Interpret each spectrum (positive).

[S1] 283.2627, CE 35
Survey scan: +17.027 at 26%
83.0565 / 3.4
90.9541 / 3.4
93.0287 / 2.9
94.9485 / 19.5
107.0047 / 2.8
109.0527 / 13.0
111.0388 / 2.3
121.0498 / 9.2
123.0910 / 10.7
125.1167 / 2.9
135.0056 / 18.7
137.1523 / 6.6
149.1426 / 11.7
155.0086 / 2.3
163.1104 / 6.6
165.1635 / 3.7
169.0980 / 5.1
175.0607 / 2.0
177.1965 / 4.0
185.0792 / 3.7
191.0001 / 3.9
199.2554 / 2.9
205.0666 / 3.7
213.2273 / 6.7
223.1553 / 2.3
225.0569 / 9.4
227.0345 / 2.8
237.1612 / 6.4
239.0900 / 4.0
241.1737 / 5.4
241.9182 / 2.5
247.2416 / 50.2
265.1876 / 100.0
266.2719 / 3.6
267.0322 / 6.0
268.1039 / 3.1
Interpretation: Ion formula probably C18H35O2+. Some main peaks are unassigned, so the spectrum may be mixed. Retention time: 58.8 min.

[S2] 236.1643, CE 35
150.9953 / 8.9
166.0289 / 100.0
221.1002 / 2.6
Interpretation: Ion formula probably C14H22NO2+. This scan alone may not settle the call. Some main peaks are unassigned, so the spectrum may be mixed. Retention time: 59.1 min.

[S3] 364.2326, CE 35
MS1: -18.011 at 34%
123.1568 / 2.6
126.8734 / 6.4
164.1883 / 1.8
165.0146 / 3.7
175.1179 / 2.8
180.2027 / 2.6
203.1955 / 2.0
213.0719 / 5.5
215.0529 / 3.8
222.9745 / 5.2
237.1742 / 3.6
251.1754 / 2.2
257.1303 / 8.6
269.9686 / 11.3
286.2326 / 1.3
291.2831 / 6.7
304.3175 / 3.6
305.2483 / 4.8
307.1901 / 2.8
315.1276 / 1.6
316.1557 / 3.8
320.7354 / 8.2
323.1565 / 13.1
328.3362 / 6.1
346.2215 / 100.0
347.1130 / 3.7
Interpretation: Mass differences fit H2O to 346.2215. Ranked ion formulas (unconfirmed): C17H34NO7+ 0.50. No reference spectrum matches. Retention time: 59.1 min.

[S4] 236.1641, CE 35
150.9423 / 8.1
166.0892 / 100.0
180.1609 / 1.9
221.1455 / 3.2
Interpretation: Ion formula probably C14H22NO2+. Some main peaks are unassigned, so the spectrum may be mixed. Retention time: 59.2 min.

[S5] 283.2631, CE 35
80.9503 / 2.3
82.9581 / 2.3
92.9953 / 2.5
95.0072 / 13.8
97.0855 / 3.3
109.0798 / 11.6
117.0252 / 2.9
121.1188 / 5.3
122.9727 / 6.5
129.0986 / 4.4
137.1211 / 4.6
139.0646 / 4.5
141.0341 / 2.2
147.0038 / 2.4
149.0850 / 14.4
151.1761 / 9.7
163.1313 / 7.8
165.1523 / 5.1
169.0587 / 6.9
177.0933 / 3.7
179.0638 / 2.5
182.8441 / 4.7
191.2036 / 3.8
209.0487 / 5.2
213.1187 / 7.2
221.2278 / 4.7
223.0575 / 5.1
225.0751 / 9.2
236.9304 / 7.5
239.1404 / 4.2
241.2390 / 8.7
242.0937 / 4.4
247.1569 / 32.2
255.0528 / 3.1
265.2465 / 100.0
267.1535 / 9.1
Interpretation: Ion formula probably C18H35O2+. Some main peaks are unassigned, so the spectrum may be mixed. Retention time: 59.4 min.

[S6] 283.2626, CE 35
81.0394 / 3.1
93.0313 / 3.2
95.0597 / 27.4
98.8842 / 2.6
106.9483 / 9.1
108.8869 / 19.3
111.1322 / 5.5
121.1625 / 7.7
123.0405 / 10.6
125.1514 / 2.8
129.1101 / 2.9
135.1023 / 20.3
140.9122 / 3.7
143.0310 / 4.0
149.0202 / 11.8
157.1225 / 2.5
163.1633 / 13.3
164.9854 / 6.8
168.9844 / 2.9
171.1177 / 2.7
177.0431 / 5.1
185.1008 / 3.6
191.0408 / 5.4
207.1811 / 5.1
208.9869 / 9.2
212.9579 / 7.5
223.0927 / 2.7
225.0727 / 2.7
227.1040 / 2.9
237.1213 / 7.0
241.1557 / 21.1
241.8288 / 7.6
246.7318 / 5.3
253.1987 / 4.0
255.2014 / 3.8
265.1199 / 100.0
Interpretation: No confident formula. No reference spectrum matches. The spectrum may be mixed. Retention time: 59.9 min.

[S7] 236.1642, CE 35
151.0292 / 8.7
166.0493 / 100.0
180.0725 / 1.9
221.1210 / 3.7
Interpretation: Ion formula probably C14H22NO2+. This scan alone may not settle the call. Some main peaks are unassigned, so the spectrum may be mixed. Retention time: 60.0 min.

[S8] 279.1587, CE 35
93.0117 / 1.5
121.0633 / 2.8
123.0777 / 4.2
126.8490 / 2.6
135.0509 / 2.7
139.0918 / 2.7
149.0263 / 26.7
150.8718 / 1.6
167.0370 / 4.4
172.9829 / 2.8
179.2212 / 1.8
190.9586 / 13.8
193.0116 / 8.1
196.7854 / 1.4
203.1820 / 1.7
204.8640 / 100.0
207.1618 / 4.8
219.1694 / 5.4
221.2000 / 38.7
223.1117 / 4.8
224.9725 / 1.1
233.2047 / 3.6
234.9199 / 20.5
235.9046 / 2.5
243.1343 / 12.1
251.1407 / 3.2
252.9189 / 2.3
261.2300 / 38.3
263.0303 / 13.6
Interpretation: Ion formula probably C16H23O4+. The call may need more than this one scan. Some main peaks are unassigned, so the spectrum may be mixed. Retention time: 60.0 min.

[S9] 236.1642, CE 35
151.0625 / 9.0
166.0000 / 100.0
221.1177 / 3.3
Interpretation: Ion formula probably C14H22NO2+. This scan alone may not settle the call. Some main peaks are unassigned, so the spectrum may be mixed. Retention time: 60.0 min.

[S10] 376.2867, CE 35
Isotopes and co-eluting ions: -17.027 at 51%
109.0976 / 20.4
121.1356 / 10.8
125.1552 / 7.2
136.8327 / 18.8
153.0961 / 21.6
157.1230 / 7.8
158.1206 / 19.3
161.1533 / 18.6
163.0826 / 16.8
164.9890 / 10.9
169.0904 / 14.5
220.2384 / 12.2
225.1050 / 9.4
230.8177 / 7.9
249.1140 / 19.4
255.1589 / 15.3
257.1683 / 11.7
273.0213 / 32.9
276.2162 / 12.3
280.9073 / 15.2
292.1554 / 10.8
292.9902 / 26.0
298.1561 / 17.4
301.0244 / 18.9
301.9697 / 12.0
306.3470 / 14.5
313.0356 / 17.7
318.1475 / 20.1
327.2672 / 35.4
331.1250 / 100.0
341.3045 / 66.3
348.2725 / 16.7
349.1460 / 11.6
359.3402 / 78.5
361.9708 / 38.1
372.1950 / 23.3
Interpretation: No confident formula. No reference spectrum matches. Retention time: 60.3 min.

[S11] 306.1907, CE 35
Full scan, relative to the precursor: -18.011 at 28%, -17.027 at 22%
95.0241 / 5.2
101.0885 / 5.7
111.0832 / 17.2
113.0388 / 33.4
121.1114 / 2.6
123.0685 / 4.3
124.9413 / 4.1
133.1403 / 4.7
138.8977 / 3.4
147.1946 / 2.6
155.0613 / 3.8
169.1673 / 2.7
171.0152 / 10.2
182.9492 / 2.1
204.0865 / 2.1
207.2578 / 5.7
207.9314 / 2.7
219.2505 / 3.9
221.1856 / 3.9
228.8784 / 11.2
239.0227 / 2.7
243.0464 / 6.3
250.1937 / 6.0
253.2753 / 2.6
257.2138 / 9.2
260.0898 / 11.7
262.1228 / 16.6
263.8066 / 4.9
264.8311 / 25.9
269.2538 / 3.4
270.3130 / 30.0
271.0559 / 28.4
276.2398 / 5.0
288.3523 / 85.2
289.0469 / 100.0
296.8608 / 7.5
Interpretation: No confident formula. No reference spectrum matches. Retention time: 60.6 min.

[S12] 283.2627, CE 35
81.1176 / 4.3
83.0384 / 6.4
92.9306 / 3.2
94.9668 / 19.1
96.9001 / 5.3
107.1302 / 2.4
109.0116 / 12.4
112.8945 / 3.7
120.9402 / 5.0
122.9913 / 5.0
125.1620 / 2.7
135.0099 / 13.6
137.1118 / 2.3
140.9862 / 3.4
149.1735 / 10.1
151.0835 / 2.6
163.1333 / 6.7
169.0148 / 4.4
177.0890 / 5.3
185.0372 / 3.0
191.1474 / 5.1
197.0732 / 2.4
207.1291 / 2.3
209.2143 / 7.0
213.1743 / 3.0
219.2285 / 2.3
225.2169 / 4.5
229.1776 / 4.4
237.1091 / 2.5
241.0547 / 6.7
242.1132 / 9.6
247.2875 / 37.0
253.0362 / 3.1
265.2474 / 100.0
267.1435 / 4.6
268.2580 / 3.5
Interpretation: Ion C18H35O2+, likely [M+H]+ of C18H34O2; structure open. Some main peaks are unassigned, so the spectrum may be mixed. Retention time: 60.9 min.

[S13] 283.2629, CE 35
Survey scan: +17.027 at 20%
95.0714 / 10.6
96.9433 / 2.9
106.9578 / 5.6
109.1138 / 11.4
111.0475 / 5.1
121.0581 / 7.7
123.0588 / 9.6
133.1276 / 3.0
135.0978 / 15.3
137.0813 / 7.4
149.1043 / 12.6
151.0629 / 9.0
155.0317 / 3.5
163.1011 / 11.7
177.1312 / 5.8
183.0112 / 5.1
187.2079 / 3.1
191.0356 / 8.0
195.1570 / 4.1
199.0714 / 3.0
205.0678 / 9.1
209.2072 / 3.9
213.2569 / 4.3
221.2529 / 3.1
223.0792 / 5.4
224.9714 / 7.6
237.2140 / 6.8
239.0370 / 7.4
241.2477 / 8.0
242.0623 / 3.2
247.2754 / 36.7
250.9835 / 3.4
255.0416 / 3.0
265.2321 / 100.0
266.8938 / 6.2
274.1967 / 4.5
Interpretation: Ion formula probably C18H35O2+. Some main peaks are unassigned, so the spectrum may be mixed. Retention time: 61.0 min.

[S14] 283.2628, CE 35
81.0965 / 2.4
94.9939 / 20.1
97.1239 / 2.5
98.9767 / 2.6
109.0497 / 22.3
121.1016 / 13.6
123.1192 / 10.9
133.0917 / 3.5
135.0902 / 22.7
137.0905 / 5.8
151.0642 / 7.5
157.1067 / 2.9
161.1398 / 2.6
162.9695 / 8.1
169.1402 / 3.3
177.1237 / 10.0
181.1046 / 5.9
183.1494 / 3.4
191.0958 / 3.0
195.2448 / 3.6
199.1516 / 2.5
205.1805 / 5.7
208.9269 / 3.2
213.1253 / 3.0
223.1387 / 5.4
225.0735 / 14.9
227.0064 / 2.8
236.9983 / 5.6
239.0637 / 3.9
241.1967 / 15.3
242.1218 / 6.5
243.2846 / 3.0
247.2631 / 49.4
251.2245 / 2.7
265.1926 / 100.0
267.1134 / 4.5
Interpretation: Ion formula probably C18H35O2+. Some main peaks are unassigned, so the spectrum may be mixed. Retention time: 61.4 min.

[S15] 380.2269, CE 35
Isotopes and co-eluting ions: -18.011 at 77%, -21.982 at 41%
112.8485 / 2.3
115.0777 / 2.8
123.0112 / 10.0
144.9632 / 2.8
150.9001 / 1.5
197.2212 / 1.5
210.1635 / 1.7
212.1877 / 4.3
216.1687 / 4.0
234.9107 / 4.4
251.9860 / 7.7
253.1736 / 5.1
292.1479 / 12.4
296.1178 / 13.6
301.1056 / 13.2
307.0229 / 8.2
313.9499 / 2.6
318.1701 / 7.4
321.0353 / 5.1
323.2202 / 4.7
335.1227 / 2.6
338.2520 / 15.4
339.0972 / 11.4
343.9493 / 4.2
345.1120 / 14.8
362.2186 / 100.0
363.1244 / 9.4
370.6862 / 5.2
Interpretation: No confident formula. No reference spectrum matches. Retention time: 61.5 min.

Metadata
Mass spectrometer: LTQ-FT (Thermo Fisher Scientific)
Run details: a blank or control run
Study: LC-MS analysis of parsley
